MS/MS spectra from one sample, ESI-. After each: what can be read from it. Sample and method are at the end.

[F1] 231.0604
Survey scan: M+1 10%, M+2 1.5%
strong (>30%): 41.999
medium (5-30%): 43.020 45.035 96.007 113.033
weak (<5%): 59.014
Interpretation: Ion C8H11N2O6-, likely [M-H]- of C8H12N2O6; structure open. (p = 0.79). RT 3.5 min. Energy setting: 30.
Peaks: 59.014: C2H3O2-; 45.035: C2H5O-; 43.020: C2H3O-; 41.999: CNO-

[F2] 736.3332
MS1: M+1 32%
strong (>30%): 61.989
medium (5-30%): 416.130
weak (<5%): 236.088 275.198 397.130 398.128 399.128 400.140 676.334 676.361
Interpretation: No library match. Ranked ion formulas (unconfirmed): C40H50NO12-, score 0.53; C33H54NO17-, score 0.44. RT 3.5 min. Energy setting: 30.

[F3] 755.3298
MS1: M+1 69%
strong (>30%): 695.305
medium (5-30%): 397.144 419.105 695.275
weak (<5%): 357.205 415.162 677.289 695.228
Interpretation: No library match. Ranked ion formulas (unconfirmed): C33H55O19-, score 0.62. If C33H55O19-: fragment formulas: 695.305 C31H51O17-, 695.275 C30H47O18-, 677.289 C27H49O19-, 419.105 C13H23O15-, 397.144 C26H21O4-. Neutral losses: C2H4O2 to 695.305. RT 3.5 min. Energy setting: 30.

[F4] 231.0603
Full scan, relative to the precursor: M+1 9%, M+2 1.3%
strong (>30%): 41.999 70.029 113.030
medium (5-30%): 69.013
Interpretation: Ion C8H11N2O6-, likely [M-H]- of C8H12N2O6; structure open. This scan alone may not settle the call. (p = 0.73). RT 3.5 min. Energy setting: 30.
Peaks: 70.029: C3H4NO-; 41.999: CNO-

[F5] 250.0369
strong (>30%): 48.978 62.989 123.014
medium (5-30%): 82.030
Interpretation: Ion formula probably C6H13NNaO6S-. Another ion of the same compound would help confirm this. The spectrum may be mixed. RT 3.5 min. Energy setting: 30.

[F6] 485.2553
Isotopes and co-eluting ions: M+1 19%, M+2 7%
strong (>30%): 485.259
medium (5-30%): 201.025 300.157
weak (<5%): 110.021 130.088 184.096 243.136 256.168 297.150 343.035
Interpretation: Ion formula probably C22H37N4O8-. (p = 0.50). RT 3.5 min. Energy setting: 30.
Peaks: 485.259: precursor; 300.157: C13H22N3O5-; 297.150: C19H21O3-; 201.025: C5H5N4O5-; 130.088: C6H12NO2-

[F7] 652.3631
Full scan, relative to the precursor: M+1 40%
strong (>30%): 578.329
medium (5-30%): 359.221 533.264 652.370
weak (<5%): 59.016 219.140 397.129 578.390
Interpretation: Ion formula probably C34H54NO11-. (p = 0.57). RT 3.6 min. Energy setting: 30.
Peaks: 652.370: precursor; 578.329: C31H48NO9- (loss of C3H6O2); 359.221: C22H31O4-

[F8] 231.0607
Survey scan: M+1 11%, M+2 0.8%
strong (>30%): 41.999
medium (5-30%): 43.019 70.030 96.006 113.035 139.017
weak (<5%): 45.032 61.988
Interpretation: Ion C8H11N2O6-, likely [M-H]- of C8H12N2O6; structure open. (p = 0.77). RT 3.6 min. Energy setting: 30.
Peaks: 113.035: C4H5N2O2-; 70.030: C3H4NO-; 43.019: C2H3O-; 41.999: CNO-

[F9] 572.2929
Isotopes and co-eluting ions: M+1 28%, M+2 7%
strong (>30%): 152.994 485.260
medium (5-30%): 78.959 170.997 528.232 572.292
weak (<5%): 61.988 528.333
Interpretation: Composition C28H47NO9P-; not identified further. RT 3.6 min. Energy setting: 30.

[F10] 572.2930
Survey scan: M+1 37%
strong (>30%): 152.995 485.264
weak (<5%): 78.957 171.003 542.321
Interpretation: A weak lead: LPS 22:4, C28H48NO9P, [M-H]-. (p = 0.55). RT 3.6 min. Energy setting: 30.
Peaks: 485.264: C25H42O7P- (loss of C3H5NO2); 152.995: C3H6O5P-

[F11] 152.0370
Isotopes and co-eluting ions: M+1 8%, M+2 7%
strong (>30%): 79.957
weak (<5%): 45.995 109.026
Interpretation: Ion formula probably C4H10NO3S-. (p = 0.68). RT 3.7 min. Energy setting: 30.

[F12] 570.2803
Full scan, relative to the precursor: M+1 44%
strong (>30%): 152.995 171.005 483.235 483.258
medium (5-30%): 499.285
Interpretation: Probably LPS 22:5, C28H46NO9P, as [M-H]-. (p = 0.87). RT 3.7 min. Energy setting: 30.
Peaks: 171.005: C3H8O6P-; 152.995: C3H6O5P-

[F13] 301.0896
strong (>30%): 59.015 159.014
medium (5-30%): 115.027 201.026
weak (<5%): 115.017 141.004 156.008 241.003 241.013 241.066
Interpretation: Ion formula probably C13H17O8-. This scan alone may not settle the call. (p = 0.79) The spectrum may be mixed. RT 3.7 min. Energy setting: 30.
Peaks: 159.014: C2H7O8-; 59.015: C2H3O2-

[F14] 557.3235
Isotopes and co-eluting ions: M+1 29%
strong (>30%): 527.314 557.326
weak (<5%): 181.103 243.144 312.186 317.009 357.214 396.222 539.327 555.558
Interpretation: Ion C25H45N6O8-, likely [M-H]- of C25H46N6O8; structure open. (p = 0.79). RT 3.7 min. Energy setting: 30.
Peaks: 557.326: precursor; 527.314: C24H43N6O7- (loss of CH2O); 357.214: C16H29N4O5-; 312.186: C10H26N5O6-

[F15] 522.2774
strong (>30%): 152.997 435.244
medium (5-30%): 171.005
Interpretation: Composition C24H45NO9P-; not identified further. RT 3.7 min. Energy setting: 30.

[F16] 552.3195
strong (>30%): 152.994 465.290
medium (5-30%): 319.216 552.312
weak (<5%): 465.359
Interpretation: Ion formula probably C26H49NO9P-. What was isolated is the M+2 isotope of that ion. RT 3.8 min. Energy setting: 30.

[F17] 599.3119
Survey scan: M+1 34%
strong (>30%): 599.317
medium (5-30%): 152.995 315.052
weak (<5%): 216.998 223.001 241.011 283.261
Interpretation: Composition C27H52O12P-; not identified further. (p = 0.99). RT 3.8 min. Energy setting: 30.
Peaks: 599.317: precursor; 283.261: C18H35O2-; 241.011: C6H10O8P-; 216.998: C7H5O8-; 152.995: C3H6O5P-

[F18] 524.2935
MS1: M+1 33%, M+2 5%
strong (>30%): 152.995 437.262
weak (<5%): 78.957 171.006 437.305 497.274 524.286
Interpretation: Composition C24H47NO9P-; not identified further. This scan alone may not settle the call. RT 3.8 min. Energy setting: 30.

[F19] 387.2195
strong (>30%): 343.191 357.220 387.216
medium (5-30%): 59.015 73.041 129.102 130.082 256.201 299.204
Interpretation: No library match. Formula: undetermined. Small ions: 73.041 C2H5N2O-, 59.015 C2H3O2-. RT 3.8 min. Energy setting: 30.

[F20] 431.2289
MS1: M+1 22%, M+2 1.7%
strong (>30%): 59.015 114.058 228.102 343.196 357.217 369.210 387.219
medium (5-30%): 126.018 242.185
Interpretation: Ion C22H31N4O5-, likely [M-H]- of C22H32N4O5; structure open. This scan alone may not settle the call. (p = 0.91). RT 3.8 min. Energy setting: 30.
Ranked candidates for C22H32N4O5 [M-H]-: CC(N)C(=O)NC(C(=O)NC(Cc1ccccc1)C(=O)N1CCCC1C(=O)O)C(C)C (in silico): 7%; CC(N)C(=O)NC(Cc1ccccc1)C(=O)NC(C(=O)N1CCCC1C(=O)O)C(C)C (in silico): 7%; none of these: 86%
Peaks: 242.185: C12H24N3O2-; 228.102: C14H14NO2-; 114.058: C5H8NO2-; 59.015: C2H3O2-

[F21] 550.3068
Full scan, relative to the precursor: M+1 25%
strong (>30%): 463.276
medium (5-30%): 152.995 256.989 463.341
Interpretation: Composition C26H49NO9P-; not identified further. This scan alone may not settle the call. RT 3.8 min. Energy setting: 30.

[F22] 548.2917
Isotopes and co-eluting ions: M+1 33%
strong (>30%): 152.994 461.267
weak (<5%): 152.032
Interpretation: Ion C26H47NO9P-, likely [M-H]- of C26H48NO9P; structure open. This scan alone may not settle the call. (p = 0.75). RT 3.8 min. Energy setting: 30.
Peaks: 461.267: C23H42O7P- (loss of C3H5NO2); 152.994: C3H6O5P-

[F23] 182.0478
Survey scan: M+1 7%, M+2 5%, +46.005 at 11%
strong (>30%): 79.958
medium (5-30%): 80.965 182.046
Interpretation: Ion C5H12NO4S-, likely [M-H]- of C5H13NO4S; structure open. Class: Organic sulfonic acids and derivatives. This scan alone may not settle the call. (p = 0.91). RT 3.9 min. Energy setting: 30.
Ranked candidates for C5H13NO4S [M-H]-: CN(C)C(O)CCS(=O)(=O)O (in silico): 13%; none of these: 87%
Peaks: 80.965: HO3S-

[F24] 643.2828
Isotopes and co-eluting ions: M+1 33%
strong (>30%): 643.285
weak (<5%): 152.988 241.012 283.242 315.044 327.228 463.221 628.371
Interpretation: Composition C31H48O12P-; not identified further. (p = 0.96). RT 3.9 min. Energy setting: 30.
Peaks: 643.285: precursor; 463.221: C25H36O6P-; 283.242: C21H31-

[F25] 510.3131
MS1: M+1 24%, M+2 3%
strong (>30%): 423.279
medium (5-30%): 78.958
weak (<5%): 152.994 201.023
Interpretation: Composition C24H49NO8P-; not identified further. RT 3.9 min. Energy setting: 30.

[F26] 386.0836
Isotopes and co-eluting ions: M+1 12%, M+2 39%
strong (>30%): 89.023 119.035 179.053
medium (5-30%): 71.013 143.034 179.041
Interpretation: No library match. Ranked ion formulas (unconfirmed): C17H21ClNO5S-, score 0.15. Small ions: 89.023 C3H5O3-, 71.013 C3H3O2-. Commonly read as 89.023 (lactate), though other structures fit. RT 3.9 min. Energy setting: 30.

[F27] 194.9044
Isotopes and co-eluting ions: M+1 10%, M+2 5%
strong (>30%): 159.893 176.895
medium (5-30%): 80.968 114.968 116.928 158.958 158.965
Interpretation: Likely inorganic or metal-containing ion. (p = 0.80). RT 3.9 min. Energy setting: 30.

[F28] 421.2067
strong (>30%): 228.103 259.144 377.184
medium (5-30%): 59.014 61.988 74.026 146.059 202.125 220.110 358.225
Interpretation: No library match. Formula: undetermined. Small ions: 74.026 C2H4NO2-, 59.014 C2H3O2-. RT 4.0 min. Energy setting: 30.

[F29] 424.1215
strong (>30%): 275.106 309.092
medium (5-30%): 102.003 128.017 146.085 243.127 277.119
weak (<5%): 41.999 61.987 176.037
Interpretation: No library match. Ranked ion formulas (unconfirmed): C18H22N3O7S-, score 0.09. RT 4.0 min. Energy setting: 30.

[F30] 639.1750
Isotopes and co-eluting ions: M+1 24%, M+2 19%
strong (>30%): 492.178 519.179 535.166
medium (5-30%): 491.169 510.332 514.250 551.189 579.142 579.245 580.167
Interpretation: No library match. Ranked ion formulas (unconfirmed): C38H27N2O8-, score 0.09. RT 4.1 min. Energy setting: 30.

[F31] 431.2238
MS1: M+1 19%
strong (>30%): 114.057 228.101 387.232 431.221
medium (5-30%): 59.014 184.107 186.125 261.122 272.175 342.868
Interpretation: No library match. Formula: undetermined. Neutral losses: CO2 to 387.232. Small ions: 114.057 C5H8NO2-, 59.014 C2H3O2-. RT 4.1 min. Energy setting: 30.

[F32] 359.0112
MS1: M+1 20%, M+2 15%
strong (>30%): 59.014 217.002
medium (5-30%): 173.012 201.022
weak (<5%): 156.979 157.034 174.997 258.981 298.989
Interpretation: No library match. Ranked ion formulas (unconfirmed): C13H13O8P2-, score 0.29. Small ions: 59.014 C2H3O2-. RT 4.1 min. Energy setting: 30.

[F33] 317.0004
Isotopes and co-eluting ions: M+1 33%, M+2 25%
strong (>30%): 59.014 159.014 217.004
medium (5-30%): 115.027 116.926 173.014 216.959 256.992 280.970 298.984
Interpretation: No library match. Formula: undetermined. Small ions: 59.014 C2H3O2-. RT 4.1 min. Energy setting: 30.

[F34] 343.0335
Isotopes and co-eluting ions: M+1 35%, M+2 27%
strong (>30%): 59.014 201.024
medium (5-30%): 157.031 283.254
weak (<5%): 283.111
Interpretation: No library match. Formula: undetermined. Small ions: 59.014 C2H3O2-. RT 4.1 min. Energy setting: 30.

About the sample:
Acquired on: ABI Sciex 6600 TripleTOF
Method: HILIC, negative mode
Run type: pooled QC
Sample: sample source: holobiont; chromatography: HILIC; ACQUITY UPLC BEH Amide (100 x 2.1mm,1.7um); material: Holobiont
Title: Lineage-Specific Thermal Tolerance Mechanisms in Stony and Soft Corals: Insights from Photophysiology and Metabolomics
